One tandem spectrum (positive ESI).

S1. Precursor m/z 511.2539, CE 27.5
over 50%: 81.0705 [C6H9+],93.0704 [C7H9+],321.1702 [C18H25O5+],165.0549 [C9H9O3+],177.1274 [C12H17O+],137.0598 [C8H9O2+],79.0549 [C6H7+],105.0703 [C8H9+]. 10 to 50%: 91.0549 [C7H7+],67.0551 [C5H7+],159.1171 [C12H15+],95.0860 [C7H11+],245.0817 [C14H13O4+],131.0855 [C10H11+],83.0498 [C5H7O+],81.0343 [C5H5O+],161.0599 [C10H9O2+],97.0654 [C6H9O+],203.0699 [C12H11O3+],69.0343 [C4H5O+],263.0907,85.0291 [C4H5O2+],71.0499 [C4H7O+],149.1327 [C11H17+],135.1170 [C10H15+],195.1381 [C12H19O2+],117.0702 [C9H9+],127.0394 [C6H7O3+],119.0858 [C9H11+],107.0859 [C8H11+],133.1016 [C10H13+],167.0706 [C9H11O3+],133.0651 [C9H9O+],175.0754 [C11H11O2+],111.0446 [C6H7O2+],97.0289 [C5H5O2+].
C26H39O10+; most likely C26H38O10 as [M+H]+. No structure assigned. Estimated probability 0.84.

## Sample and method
Species named by the depositors: Forsythia viridissima
Mass spectrometer: Q Exactive
Title: Reference metabolome of Forsythia viridissima, several tissues, redundant spectra removed
